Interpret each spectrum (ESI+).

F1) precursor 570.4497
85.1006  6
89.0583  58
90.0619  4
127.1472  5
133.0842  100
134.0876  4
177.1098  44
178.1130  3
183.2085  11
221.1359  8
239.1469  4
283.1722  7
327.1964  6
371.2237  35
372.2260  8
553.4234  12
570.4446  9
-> Likely formula C29H60O9 ([M+NH4]+, ion C29H64NO9+). A better scan would help confirm this. (p = 0.82). RT 7.7 min.
Chance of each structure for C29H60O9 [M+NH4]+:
  CCCCCCCCCCCC(C)OCCOCCOCCOCCOCCOCCOCCOCCO (0.21)
  CCCCCCCCCCCCCOCCOCCOCCOCCOCCOCCOCCOCCO (0.11)
  CCCCCCCCCCC(CC)OCCOCCOCCOCCOCCOCCOCCOCCO (in silico) (0.03)
  CCCCCCC(CCCCCC)OCCOCCOCCOCCOCCOCCOCCOCCO (in silico) (0.03)
  other (0.62)

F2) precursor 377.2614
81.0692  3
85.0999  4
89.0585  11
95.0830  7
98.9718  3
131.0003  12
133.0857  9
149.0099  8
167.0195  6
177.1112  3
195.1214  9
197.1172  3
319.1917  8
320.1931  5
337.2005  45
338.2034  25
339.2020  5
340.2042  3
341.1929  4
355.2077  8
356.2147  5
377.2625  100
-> Ion formula probably C21H38NaO4+. Another ion of the same compound would help confirm this. RT 7.7 min.

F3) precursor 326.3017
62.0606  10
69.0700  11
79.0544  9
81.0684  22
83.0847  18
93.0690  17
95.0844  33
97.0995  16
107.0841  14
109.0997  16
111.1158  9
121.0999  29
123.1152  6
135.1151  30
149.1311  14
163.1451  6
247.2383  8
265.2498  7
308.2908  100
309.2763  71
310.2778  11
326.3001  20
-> A weak lead: NAE 18:1, C20H39NO2, [M+H]+. (p = 0.51). RT 7.8 min.

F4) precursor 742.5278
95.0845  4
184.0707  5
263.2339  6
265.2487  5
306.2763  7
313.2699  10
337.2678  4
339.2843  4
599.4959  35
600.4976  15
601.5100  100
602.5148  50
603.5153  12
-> Ion formula probably C41H77NO8P+. (p = 0.51). RT 7.9 min.

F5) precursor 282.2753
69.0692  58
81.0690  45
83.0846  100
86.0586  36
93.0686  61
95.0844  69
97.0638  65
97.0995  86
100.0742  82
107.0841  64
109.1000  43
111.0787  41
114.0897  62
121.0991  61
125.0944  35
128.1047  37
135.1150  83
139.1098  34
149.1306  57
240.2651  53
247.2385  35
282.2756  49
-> A weak lead: FA 18:1 amide, C18H35NO, [M+H]+. (p = 0.51). RT 8.1 min.

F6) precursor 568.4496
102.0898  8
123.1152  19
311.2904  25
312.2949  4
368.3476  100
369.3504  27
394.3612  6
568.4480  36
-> Ion formula probably C33H62NO6+. A better scan would help confirm this. (p = 0.60). RT 8.1 min.
Chance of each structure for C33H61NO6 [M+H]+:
  CCCCCCCCCCCCCCCCCC(=O)OCCN1C(C)(C)CC(OC(=O)CCC(=O)O)CC1(C)C (in silico) (0.11)
  other (0.89)

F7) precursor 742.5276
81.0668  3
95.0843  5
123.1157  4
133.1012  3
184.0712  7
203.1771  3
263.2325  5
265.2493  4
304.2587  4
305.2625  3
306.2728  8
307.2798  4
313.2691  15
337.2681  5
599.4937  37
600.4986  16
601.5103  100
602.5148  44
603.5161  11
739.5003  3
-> Ion formula probably C41H77NO8P+. (p = 0.51). RT 8.5 min.

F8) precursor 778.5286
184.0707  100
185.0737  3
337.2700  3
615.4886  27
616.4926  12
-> Ion formula probably C44H77NO8P+. (p = 0.58). RT 8.7 min.

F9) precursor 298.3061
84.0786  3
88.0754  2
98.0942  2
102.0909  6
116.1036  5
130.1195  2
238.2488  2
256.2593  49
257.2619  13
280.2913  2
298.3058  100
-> Ion formula probably C19H40NO+. A better scan would help confirm this. RT 8.9 min.

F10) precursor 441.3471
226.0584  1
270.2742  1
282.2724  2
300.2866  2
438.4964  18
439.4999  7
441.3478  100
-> Ion formula probably C28H45N2O2+. A better scan would help confirm this. RT 8.9 min.

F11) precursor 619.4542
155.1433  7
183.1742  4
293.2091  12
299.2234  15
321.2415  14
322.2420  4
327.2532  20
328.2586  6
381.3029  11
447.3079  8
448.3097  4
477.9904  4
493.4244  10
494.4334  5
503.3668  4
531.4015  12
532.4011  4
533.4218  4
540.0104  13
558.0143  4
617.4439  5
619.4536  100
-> Likely formula C35H64O7 ([M+Na]+, ion C35H64NaO7+). (p = 0.83). RT 10.3 min.

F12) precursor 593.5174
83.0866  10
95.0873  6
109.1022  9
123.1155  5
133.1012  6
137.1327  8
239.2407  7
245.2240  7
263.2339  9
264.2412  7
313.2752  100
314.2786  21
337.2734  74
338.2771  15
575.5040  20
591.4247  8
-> Ion formula probably C37H69O5+. RT 10.3 min.

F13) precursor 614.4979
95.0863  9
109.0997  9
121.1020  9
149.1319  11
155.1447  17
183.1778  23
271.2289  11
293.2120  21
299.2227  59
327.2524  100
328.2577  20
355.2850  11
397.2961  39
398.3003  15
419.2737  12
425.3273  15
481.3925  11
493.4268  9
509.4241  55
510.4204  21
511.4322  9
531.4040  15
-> Ion formula probably C35H68NO7+. RT 10.3 min.

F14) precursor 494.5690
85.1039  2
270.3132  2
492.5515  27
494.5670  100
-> Ion formula probably C34H72N+. RT 10.4 min.

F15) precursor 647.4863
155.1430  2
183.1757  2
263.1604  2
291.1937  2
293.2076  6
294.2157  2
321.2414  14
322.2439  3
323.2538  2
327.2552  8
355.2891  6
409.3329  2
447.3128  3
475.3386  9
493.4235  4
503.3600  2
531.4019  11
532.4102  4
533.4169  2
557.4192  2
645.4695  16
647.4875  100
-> Ion formula probably C37H68NaO7+. A better scan would help confirm this. (p = 0.75). RT 10.7 min.

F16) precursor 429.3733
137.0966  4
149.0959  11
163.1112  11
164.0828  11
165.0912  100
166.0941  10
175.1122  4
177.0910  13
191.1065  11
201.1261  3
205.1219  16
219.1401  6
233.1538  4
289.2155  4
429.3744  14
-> Likely formula C29H48O2 ([M+H]+, ion C29H49O2+). (p = 0.74). RT 10.7 min.
Chance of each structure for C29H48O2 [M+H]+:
  C=C(C)CCCC(C)CCCC(C)CCCC1(C)CCc2c(C)c(O)c(C)c(C)c2O1 (0.30)
  C=C(C)C(CCC(C)CCCC(C)C)CCC1(C)CCc2c(C)c(O)c(C)c(C)c2O1 (0.03)
  other (0.67)

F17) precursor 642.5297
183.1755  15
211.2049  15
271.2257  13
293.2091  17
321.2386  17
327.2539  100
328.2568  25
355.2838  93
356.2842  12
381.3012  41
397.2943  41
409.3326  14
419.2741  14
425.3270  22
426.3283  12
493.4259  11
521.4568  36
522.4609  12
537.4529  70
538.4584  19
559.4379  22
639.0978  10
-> Ion formula probably C37H72NO7+. (p = 0.54). RT 10.7 min.

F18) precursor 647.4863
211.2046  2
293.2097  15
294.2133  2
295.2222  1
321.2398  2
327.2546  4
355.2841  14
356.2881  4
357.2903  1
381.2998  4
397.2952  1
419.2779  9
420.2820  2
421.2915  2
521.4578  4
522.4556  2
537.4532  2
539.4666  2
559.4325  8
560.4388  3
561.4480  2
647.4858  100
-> Ion formula probably C37H68NaO7+. RT 10.8 min.

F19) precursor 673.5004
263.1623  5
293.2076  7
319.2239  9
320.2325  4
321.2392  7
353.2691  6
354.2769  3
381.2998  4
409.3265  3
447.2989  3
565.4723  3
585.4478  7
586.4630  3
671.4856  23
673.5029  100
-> Ion formula probably C39H70NaO7+. A better scan would help confirm this. (p = 0.69). RT 10.8 min.

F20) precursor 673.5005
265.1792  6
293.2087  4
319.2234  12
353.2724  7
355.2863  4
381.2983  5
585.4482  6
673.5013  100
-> Ion formula probably C39H70NaO7+. RT 10.8 min.

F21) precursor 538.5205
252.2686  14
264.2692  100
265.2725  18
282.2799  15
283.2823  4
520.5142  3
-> A weak lead: Cer 34:1;O2, C34H67NO3, [M+H]+. A better scan would help confirm this. (p = 0.69). RT 11.0 min.

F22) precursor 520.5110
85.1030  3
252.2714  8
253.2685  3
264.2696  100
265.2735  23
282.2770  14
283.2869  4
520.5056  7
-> Likely the lipid Cer 34:1;O2 (C34H67NO3, [M+H-H2O]+). (p = 0.72). RT 11.0 min.

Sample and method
Source given for the study: food metagenome
Acquired on: maXis
Preparation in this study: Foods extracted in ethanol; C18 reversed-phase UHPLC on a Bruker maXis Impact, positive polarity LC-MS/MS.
Extract: ethanol
Method: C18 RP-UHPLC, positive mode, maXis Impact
Material: food
Dose: 1x dilution
Project: FOOD Project - Plate 1
